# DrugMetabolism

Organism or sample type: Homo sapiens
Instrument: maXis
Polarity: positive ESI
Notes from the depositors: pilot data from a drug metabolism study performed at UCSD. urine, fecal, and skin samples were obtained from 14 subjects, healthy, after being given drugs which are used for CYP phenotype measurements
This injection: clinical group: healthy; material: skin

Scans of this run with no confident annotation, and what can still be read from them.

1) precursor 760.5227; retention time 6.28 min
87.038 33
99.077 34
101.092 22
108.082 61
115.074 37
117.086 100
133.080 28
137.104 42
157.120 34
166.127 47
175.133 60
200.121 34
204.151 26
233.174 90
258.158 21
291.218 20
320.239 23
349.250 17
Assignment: Tentative composition C42H76NNaO7P+. Another ion of the same compound would help confirm this.
Peaks: 233.174 = C12H25O4+; 175.133 = C9H19O3+; 157.120 = C9H17O2+; 115.074 = C6H11O2+; 108.082 = C7H10N+

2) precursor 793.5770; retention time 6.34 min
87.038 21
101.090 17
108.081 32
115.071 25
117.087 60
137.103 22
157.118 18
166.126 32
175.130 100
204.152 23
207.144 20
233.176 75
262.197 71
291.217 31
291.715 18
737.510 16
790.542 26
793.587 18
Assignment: Tentative composition C44H83NaO8P+. Another ion of the same compound would help confirm this.

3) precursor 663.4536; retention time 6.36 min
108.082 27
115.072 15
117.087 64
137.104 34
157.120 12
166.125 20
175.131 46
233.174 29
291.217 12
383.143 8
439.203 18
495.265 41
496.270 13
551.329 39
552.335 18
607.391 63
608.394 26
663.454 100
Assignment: Composition C42H64O4P+; not identified further. This scan alone may not settle the call.

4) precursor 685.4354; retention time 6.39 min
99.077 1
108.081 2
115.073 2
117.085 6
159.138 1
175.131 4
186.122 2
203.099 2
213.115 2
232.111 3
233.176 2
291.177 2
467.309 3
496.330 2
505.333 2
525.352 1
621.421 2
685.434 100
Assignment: Composition C42H63NaO4P+; not identified further. Another ion of the same compound would help confirm this.

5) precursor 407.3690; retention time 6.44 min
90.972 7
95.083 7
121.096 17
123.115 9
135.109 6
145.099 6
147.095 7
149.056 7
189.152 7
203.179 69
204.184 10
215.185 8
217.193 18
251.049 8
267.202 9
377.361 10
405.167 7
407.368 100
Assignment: Composition C30H47+; not identified further. This scan alone may not settle the call.
Peaks: 407.368 = C30H47+ (precursor); 217.193 = C16H25+; 203.179 = C15H23+; 145.099 = C11H13+; 123.115 = C9H15+

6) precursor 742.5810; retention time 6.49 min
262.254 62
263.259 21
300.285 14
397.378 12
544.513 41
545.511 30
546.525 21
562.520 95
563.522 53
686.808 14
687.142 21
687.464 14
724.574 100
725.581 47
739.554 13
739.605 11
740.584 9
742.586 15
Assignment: C42H80NO9+; most likely C42H79NO9 as [M+H]+. No structure assigned. Class: Sphingolipids.
Peaks: 724.574 = C42H78NO8+ loss of H2O; 562.520 = C36H68NO3+; 546.525 = C36H68NO2+; 545.511 = C33H69O5+; 397.378 = C29H49+; 300.285 = C18H38NO2+

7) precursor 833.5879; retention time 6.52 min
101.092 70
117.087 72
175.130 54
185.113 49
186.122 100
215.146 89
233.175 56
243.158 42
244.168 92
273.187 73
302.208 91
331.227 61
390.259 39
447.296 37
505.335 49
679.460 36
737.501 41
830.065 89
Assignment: Tentatively the lipid PC 40:7 (C48H82NO8P, [M+H]+). The selected precursor is its M+1 isotope peak.

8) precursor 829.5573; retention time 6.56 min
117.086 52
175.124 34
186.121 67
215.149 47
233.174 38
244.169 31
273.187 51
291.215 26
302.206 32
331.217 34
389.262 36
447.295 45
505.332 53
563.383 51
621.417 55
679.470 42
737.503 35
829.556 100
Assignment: Unassigned.

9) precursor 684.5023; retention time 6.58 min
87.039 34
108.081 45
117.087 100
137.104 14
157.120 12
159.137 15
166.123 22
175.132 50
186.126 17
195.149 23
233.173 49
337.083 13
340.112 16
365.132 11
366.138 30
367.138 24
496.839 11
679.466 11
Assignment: Low-mass fragments fit 166.123 C10H16NO+, 108.081 C7H10N+.

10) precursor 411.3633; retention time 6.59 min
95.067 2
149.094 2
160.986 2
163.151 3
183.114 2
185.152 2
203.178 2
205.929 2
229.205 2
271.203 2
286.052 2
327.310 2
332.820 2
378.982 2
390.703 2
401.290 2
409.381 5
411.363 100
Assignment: Tentative composition C29H47O+. This scan alone may not settle the call.

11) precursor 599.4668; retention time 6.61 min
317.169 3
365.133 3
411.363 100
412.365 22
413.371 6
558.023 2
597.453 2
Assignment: C38H63O5+; most likely C38H62O5 as [M+H]+. No structure assigned.
Ranked candidates for C38H62O5 [M+H]+: CCC(CCC(C)C1CCC2C3C(=O)C=C4CC(OC(=O)CCCCCCCC(=O)O)CCC4(C)C3CCC12C)C(C)C (in silico) 0.15; none of these 0.85
Peaks: 411.363 = C29H47O+

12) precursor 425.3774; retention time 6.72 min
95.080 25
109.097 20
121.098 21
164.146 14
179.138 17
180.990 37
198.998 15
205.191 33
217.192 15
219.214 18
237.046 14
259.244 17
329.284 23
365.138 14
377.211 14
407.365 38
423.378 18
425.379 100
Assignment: Tentative composition C30H49O+. Much of the strong signal is not assigned to this ion.

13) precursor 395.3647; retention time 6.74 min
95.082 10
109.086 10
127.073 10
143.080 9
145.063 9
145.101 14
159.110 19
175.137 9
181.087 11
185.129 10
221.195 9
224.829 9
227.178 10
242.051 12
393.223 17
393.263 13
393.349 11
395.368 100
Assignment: Tentative composition C29H47+. This scan alone may not settle the call.

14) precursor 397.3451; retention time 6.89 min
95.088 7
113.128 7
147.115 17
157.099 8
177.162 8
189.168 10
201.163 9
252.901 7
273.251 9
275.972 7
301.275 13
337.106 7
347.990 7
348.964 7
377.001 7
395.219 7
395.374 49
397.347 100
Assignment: Composition C28H45O+; not identified further. This scan alone may not settle the call.

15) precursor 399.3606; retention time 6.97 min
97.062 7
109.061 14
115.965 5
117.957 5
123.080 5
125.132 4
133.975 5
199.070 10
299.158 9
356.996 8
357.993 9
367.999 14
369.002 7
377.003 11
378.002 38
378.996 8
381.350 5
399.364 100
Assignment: Tentative composition C28H47O+. This scan alone may not settle the call.

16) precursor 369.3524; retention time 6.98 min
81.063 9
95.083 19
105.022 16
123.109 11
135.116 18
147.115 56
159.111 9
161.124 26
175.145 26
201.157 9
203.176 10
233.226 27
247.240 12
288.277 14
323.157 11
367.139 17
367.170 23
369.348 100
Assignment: Tentative composition C27H45+. This scan alone may not settle the call.

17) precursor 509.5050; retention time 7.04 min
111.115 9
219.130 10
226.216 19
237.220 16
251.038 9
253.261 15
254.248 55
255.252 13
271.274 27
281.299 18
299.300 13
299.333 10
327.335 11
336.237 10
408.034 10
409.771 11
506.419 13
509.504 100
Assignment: Composition C32H65N2O2+; not identified further. This scan alone may not settle the call.

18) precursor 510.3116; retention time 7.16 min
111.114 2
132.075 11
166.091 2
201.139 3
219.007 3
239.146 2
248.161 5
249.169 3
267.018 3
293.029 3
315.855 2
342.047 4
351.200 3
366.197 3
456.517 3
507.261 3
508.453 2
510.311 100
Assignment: Tentative composition C33H40N3O2+. This scan alone may not settle the call.

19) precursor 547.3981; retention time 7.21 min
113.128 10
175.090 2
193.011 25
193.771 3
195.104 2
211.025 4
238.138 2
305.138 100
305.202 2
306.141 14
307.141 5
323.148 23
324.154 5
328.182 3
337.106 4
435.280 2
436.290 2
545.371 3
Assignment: C33H55O6+; most likely C33H54O6 as [M+H]+. No structure assigned.
Ranked candidates for C33H54O6 [M+H]+: Tris(2-ethylhexyl)trimellitate, CCCCC(CC)COC(=O)c1ccc(C(=O)OCC(CC)CCCC)c(C(=O)OCC(CC)CCCC)c1 0.30; trioctyl benzene-1,2,4-tricarboxylate, CCCCCCCCOC(=O)c1ccc(C(=O)OCCCCCCCC)c(C(=O)OCCCCCCCC)c1 0.14; tris(6-methylheptyl) benzene-1,2,4-tricarboxylate, CC(C)CCCCCOC(=O)c1ccc(C(=O)OCCCCCC(C)C)c(C(=O)OCCCCCC(C)C)c1 0.09; trioctan-2-yl benzene-1,2,4-tricarboxylate, CCCCCCC(C)OC(=O)c1ccc(C(=O)OC(C)CCCCCC)c(C(=O)OC(C)CCCCCC)c1 0.04; none of these 0.43
Peaks: 323.148 = C17H23O6+; 305.138 = C17H21O5+; 193.011 = C9H5O5+

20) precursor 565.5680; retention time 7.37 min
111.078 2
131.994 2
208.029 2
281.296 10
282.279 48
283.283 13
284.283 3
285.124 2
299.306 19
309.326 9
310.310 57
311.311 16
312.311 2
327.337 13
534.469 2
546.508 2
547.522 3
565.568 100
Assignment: [M+H]+ of C36H72N2O2; probably N-[2-(hexadecanoylamino)ethyl]octadecanamide, CCCCCCCCCCCCCCCCCC(=O)NCCNC(=O)CCCCCCCCCCCCCCC or a near isomer.
Ranked candidates for C36H72N2O2 [M+H]+: N-[2-(hexadecanoylamino)ethyl]octadecanamide, CCCCCCCCCCCCCCCCCC(=O)NCCNC(=O)CCCCCCCCCCCCCCC 0.72; none of these 0.28
Peaks: 565.568 = C36H73N2O2+ (precursor); 327.337 = C20H43N2O+; 310.310 = C20H40NO+; 309.326 = C20H41N2+; 299.306 = C18H39N2O+; 282.279 = C18H36NO+

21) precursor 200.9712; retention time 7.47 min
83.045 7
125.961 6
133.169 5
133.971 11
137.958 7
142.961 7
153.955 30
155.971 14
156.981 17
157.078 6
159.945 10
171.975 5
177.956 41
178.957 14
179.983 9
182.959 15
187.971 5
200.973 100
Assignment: Reads as inorganic or metal-containing ion. This scan alone may not settle the call.

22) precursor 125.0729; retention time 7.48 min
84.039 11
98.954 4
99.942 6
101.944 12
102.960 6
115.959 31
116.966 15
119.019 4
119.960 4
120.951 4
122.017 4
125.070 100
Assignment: Reads as inorganic or metal-containing ion. This scan alone may not settle the call.

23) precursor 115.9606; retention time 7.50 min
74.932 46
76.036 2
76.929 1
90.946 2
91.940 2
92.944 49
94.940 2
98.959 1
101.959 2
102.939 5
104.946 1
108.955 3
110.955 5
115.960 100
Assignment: Reads as inorganic or metal-containing ion.

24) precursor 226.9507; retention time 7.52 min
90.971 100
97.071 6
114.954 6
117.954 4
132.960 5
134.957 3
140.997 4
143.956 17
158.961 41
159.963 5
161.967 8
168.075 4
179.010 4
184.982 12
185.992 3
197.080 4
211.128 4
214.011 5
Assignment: Reads as inorganic or metal-containing ion. This scan alone may not settle the call.

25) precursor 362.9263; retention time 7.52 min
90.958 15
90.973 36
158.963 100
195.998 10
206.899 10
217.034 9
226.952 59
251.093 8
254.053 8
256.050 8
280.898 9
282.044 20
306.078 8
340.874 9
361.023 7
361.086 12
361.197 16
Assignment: Reads as inorganic or metal-containing ion.
